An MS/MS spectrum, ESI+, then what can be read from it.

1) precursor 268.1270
(101.060,5) C5H9O2+
(110.072,6) C5H8N3+
(129.102,5) C6H13N2O+
(136.062,5)
(152.056,8)
(155.043,100) C4H8N2NaO3+
(157.060,16) C6H9N2O3+
(221.746,5)
(227.139,5)
(268.127,80) C10H19N3NaO4+ precursor
-> Likely formula C10H19N3O4 ([M+Na]+, ion C10H19N3NaO4+). Likely class: Carboxylic acids and derivatives. A better scan would help confirm this. Confidence 0.83. Elutes at 0.6 min.
Chance of each structure for C10H19N3O4 [M+Na]+: Ile-Asn, CCC(C)C(N)C(=O)NC(CC(N)=O)C(=O)O 7% | leucylasparagine, CC(C)CC(N)C(=O)NC(CC(N)=O)C(=O)O 4% | other 89%

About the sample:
Sample origin: Rattus
Mass spectrometer: Q Exactive
Study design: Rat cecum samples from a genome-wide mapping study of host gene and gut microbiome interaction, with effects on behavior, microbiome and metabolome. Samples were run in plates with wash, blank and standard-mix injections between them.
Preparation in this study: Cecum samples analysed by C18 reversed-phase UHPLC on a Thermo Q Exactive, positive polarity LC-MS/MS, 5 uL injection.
Material: cecum
Method: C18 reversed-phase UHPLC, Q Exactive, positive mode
Dataset: SEED - Rat Cecum
MassIVE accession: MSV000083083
